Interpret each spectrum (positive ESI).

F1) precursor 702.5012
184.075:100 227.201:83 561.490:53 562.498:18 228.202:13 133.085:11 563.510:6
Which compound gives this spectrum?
Ranked ion formulas (unconfirmed): C38H74NO6P2+ (100% of fragment height). Retention time: 7.0 min.

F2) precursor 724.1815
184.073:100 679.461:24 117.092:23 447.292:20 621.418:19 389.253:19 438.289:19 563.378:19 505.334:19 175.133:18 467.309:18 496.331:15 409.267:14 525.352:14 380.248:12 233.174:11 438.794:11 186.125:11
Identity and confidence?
Low-mass fragments fit 117.092 C6H13O2+. Retention time: 9.8 min.

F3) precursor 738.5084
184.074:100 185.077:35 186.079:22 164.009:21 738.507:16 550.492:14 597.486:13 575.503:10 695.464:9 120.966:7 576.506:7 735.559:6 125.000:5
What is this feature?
Ion formula probably C39H74NNaO8P+. Likely class: Glycerophospholipids. Confidence 0.78. Retention time: 7.8 min.
Fragment ions: m/z 164.009 C2H8NNaO4P+; m/z 597.486 C37H66NaO4+; m/z 695.464 C37H69NaO8P+ loss of C2H5N; m/z 738.507 C39H74NNaO8P+ precursor

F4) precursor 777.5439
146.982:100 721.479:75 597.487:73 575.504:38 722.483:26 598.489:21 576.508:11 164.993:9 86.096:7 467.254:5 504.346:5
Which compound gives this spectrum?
Precursor loses C4H8 to 721.479. Low-mass fragments fit 86.096 C5H12N+. Retention time: 7.9 min.

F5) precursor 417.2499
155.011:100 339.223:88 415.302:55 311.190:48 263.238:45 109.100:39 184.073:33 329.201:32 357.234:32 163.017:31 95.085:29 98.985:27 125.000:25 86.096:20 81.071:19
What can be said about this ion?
Low-mass fragments fit 86.096 C5H12N+, 81.071 C6H9+. Retention time: 7.0 min.

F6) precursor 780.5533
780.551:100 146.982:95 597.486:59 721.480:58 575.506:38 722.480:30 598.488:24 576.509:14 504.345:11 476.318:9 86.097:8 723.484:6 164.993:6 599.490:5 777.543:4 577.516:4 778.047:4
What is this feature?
Ion C42H80NNaO8P+, likely [M+Na]+ of C42H80NO8P; structure open. Likely class: Glycerophospholipids. Confidence 0.73. Retention time: 6.8 min.
Fragment ions: m/z 86.097 C5H12N+; m/z 146.982 C2H5NaO4P+; m/z 164.993 C2H7NaO5P+; m/z 721.480 C39H71NaO8P+ loss of C3H9N; m/z 722.480 C38H70NNaO8P+ loss of C4H10; m/z 780.551 C42H80NNaO8P+ precursor

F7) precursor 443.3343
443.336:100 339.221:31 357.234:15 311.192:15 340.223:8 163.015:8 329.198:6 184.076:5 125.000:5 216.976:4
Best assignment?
Ion formula probably C23H48NaO6+. Another ion of the same compound would help confirm this. Retention time: 7.8 min.

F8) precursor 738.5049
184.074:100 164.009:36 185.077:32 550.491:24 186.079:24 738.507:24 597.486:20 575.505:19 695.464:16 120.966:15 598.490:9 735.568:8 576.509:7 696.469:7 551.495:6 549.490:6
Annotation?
Ion formula probably C39H74NNaO8P+. Confidence 0.56. Retention time: 8.3 min.
Fragment ions: m/z 164.009 C2H8NNaO4P+; m/z 597.486 C37H66NaO4+; m/z 695.464 C37H69NaO8P+ loss of C2H5N; m/z 738.507 C39H74NNaO8P+ precursor

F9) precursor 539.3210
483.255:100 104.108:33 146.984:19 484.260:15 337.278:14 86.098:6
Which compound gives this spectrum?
Low-mass fragments fit 104.108 C5H14NO+, 86.098 C5H12N+. Often a marker: 104.108 (choline); isomers are possible. Retention time: 6.4 min.

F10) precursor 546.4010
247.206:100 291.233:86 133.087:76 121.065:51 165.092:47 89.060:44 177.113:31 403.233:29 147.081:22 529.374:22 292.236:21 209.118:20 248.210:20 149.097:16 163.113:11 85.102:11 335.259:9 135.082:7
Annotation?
[M+NH4]+ of C29H52O8; a weak lead is CCCCCCCCCc1ccc(OCCOCCOCCOCCOCCOCCOCCO)cc1 or something close to it. Likely class: Benzene and substituted derivatives. Confidence 0.52. Retention time: 7.2 min.
Chance of each structure for C29H52O8 [M+NH4]+: CCCCCCCCCc1ccc(OCCOCCOCCOCCOCCOCCOCCO)cc1: 22%; CCCCCCC(C)(C)c1ccc(OCCOCCOCCOCCOCCOCCOCCO)cc1: 18%; not listed: 60%
Fragment ions: m/z 85.102 C6H13+; m/z 121.065 C8H9O+; m/z 147.081 C10H11O+; m/z 149.097 C10H13O+; m/z 165.092 C10H13O2+; m/z 209.118 C12H17O3+; m/z 247.206 C17H27O+; m/z 291.233 C19H31O2+; m/z 403.233 C20H35O8+; m/z 529.374 C29H53O8+ loss of NH3

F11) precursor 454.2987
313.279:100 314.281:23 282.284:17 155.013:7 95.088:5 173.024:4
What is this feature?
Ranked ion formulas (unconfirmed): C28H40NO4+ (66% of fragment height). Precursor loses C2H8NO4P to 313.279. Retention time: 6.5 min.

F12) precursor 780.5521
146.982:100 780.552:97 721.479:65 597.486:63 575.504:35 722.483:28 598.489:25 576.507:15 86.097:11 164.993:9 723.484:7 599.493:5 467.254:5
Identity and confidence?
Ion C42H80NNaO8P+, likely [M+Na]+ of C42H80NO8P; structure open. Likely class: Glycerophospholipids. Confidence 0.74. Retention time: 8.7 min.
Fragment ions: m/z 86.097 C5H12N+; m/z 146.982 C2H5NaO4P+; m/z 164.993 C2H7NaO5P+; m/z 467.254 C23H41NaO6P+; m/z 721.479 C39H71NaO8P+ loss of C3H9N; m/z 780.552 C42H80NNaO8P+ precursor

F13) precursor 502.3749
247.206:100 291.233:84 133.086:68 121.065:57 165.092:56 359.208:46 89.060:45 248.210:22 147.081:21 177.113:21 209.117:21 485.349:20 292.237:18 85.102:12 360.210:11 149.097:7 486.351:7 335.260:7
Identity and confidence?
[M+NH4]+ of C27H48O7; a weak lead is CCCCCCCCCc1ccc(OCCOCCOCCOCCOCCOCCO)cc1 or something close to it. Likely class: Benzene and substituted derivatives. Confidence 0.51. Retention time: 7.2 min.
Chance of each structure for C27H48O7 [M+NH4]+: CCCCCCCCCc1ccc(OCCOCCOCCOCCOCCOCCO)cc1: 37%; CCCCCCC(C)(C)c1ccc(OCCOCCOCCOCCOCCOCCO)cc1: 29%; CCC(C)CCC(CC)c1ccc(OCCOCCOCCOCCOCCOCCO)cc1: 4%; not listed: 30%
Fragment ions: m/z 85.102 C6H13+; m/z 121.065 C8H9O+; m/z 147.081 C10H11O+; m/z 149.097 C10H13O+; m/z 165.092 C10H13O2+; m/z 209.117 C12H17O3+; m/z 247.206 C17H27O+; m/z 359.208 C18H31O7+; m/z 485.349 C27H49O7+ loss of NH3

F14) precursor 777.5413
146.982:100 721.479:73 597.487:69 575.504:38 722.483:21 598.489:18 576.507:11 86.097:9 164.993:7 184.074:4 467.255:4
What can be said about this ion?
Precursor loses C4H8 to 721.479. Low-mass fragments fit 86.097 C5H12N+. Retention time: 8.4 min.

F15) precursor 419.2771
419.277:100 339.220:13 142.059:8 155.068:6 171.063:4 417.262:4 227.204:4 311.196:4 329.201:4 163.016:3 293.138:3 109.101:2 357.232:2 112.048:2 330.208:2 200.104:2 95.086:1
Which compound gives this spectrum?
Low-mass fragments fit 109.101 C8H13+, 95.086 C7H11+. Retention time: 7.1 min.

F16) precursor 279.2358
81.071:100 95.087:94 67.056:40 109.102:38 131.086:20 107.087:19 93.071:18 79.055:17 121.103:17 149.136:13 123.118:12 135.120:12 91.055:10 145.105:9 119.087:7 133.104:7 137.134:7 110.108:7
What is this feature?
Low-mass fragments fit 79.055 C6H7+. Retention time: 6.6 min.

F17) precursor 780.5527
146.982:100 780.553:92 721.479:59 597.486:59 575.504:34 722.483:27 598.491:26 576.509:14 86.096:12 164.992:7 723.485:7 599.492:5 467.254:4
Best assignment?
Ion C42H80NNaO8P+, likely [M+Na]+ of C42H80NO8P; structure open. Likely class: Glycerophospholipids. Confidence 0.74. Retention time: 9.2 min.
Fragment ions: m/z 86.096 C5H12N+; m/z 146.982 C2H5NaO4P+; m/z 164.992 C2H7NaO5P+; m/z 467.254 C23H41NaO6P+; m/z 721.479 C39H71NaO8P+ loss of C3H9N; m/z 780.553 C42H80NNaO8P+ precursor

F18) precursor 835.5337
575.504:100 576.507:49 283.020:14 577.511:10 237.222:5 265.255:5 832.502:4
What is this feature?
Ion C43H80O13P+, likely [M+H]+ of C43H79O13P; structure open. Likely class: Glycerophospholipids. Confidence 0.89. Retention time: 7.0 min.
Fragment ions: m/z 237.222 C16H29O+; m/z 265.255 C18H33O+; m/z 283.020 C8H12O9P+; m/z 575.504 C37H67O4+

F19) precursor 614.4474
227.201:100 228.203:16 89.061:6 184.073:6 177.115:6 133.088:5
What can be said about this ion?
[M+NH4]+ of C30H60O11; probably CCCCCCCCCCCC(=O)OCCOCCOCCOCCOCCOCCOCCOCCOCCO or a near isomer. Likely class: Fatty Acyls. Confidence 0.71. Retention time: 7.0 min.
Chance of each structure for C30H60O11 [M+NH4]+: CCCCCCCCCCCC(=O)OCCOCCOCCOCCOCCOCCOCCOCCOCCO: 71%; not listed: 29%
Fragment ions: m/z 89.061 C4H9O2+; m/z 227.201 C14H27O2+

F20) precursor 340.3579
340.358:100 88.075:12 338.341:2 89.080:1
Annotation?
Composition C22H46NO+; not identified further. This scan alone may not settle the call. Confidence 0.95. Retention time: 9.6 min.
Fragment ions: m/z 88.075 C4H10NO+; m/z 340.358 C22H46NO+ precursor

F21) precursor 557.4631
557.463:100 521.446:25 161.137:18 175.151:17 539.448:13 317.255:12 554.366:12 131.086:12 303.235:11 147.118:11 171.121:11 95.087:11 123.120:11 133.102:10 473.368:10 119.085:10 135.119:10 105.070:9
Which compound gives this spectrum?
Low-mass fragments fit 147.118 C11H15+, 133.102 C10H13+, 131.086 C10H11+, 105.070 C8H9+. Retention time: 6.6 min.

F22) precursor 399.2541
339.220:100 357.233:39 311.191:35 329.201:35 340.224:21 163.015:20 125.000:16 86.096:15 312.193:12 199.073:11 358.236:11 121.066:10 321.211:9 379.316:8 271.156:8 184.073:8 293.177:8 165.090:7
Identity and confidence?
Low-mass fragments fit 121.066 C8H9O+, 86.096 C5H12N+. Retention time: 6.8 min.

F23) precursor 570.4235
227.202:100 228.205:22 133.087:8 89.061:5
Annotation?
[M+NH4]+ of C28H56O10; probably CCCCCCCCCCCC(=O)OCCOCCOCCOCCOCCOCCOCCOCCO or a near isomer. Likely class: Fatty Acyls. Confidence 0.76. Retention time: 7.0 min.
Chance of each structure for C28H56O10 [M+NH4]+: CCCCCCCCCCCC(=O)OCCOCCOCCOCCOCCOCCOCCOCCO: 76%; not listed: 24%
Fragment ions: m/z 133.087 C6H13O3+; m/z 227.202 C14H27O2+

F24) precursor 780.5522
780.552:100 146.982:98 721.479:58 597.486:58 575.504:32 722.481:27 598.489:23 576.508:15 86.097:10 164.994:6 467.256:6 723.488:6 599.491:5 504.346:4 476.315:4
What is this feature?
Ion C42H80NNaO8P+, likely [M+Na]+ of C42H80NO8P; structure open. Likely class: Glycerophospholipids. Confidence 0.74. Retention time: 7.6 min.
Fragment ions: m/z 86.097 C5H12N+; m/z 146.982 C2H5NaO4P+; m/z 164.994 C2H7NaO5P+; m/z 467.256 C23H41NaO6P+; m/z 721.479 C39H71NaO8P+ loss of C3H9N; m/z 780.552 C42H80NNaO8P+ precursor

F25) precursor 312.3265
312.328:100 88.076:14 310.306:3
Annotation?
Ion C20H42NO+, likely [M+H]+ of C20H41NO; structure open. Confidence 0.88. Retention time: 9.0 min.
Chance of each structure for C20H41NO [M+H]+: 4-hexadecylmorpholine, CCCCCCCCCCCCCCCCN1CCOCC1: 20%; not listed: 80%
Fragment ions: m/z 88.076 C4H10NO+; m/z 312.328 C20H42NO+ precursor

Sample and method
Source given for the study: food metagenome
Acquired on: maXis
Preparation in this study: Foods extracted in ethanol; C18 reversed-phase UHPLC on a Bruker maXis Impact, positive polarity LC-MS/MS.
Dose: 1x dilution
Method: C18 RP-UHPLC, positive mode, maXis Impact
Material: food
Extract: ethanol
Title: FOOD Project - Plate 1
